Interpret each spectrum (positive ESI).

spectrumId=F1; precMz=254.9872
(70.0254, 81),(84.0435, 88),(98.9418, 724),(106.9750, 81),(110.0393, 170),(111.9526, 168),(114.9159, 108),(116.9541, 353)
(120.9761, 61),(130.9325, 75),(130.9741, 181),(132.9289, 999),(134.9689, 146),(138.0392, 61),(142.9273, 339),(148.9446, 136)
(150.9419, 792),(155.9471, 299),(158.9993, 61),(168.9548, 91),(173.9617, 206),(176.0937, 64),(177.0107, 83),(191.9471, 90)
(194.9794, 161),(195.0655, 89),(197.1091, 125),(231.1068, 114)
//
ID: Likely inorganic or metal-containing ion. (p = 0.65). tR 101 s.

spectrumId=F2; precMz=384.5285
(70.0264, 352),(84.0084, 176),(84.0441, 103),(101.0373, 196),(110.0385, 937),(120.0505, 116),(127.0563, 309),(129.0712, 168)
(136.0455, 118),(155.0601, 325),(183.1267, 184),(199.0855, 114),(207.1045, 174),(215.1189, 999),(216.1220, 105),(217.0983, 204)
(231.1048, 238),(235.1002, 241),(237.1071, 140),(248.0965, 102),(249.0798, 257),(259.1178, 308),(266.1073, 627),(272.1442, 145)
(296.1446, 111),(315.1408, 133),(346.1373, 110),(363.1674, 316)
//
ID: By mass alone: 84.0441 C4H6NO+, 84.0084 C3H2NO2+. tR 145 s.

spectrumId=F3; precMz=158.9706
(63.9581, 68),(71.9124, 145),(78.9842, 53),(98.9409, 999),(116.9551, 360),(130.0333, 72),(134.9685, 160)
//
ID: Likely inorganic or metal-containing ion. (p = 0.80). tR 146 s.

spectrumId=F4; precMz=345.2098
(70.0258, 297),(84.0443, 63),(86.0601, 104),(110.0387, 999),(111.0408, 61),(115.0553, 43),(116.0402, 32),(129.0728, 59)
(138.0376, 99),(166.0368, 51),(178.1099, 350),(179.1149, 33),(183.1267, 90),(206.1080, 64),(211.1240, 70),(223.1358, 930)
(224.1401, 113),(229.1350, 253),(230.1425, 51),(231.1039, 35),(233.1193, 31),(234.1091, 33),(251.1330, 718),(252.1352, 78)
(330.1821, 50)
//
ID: By mass alone: 86.0601 C4H8NO+, 84.0443 C4H6NO+. tR 190 s.

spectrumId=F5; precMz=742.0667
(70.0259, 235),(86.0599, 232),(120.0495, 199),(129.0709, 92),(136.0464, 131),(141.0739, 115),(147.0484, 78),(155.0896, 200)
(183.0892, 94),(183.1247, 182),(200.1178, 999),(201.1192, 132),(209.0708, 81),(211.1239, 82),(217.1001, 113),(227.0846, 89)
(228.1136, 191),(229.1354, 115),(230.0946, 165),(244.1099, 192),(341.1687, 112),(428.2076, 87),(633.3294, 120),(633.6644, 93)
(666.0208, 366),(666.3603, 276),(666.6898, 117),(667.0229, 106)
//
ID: By mass alone: 86.0599 C4H8NO+. tR 220 s.

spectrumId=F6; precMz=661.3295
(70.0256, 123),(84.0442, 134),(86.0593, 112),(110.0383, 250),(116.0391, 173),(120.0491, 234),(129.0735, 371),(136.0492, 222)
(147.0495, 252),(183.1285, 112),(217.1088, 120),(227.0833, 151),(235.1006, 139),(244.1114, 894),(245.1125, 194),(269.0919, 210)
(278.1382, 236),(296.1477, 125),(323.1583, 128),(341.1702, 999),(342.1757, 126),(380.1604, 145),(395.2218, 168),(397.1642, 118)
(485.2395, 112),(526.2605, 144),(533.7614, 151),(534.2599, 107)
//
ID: By mass alone: 86.0593 C4H8NO+, 84.0442 C4H6NO+. tR 237 s.

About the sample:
Mass spectrometer: impact HD
Run type: pooled QC
Data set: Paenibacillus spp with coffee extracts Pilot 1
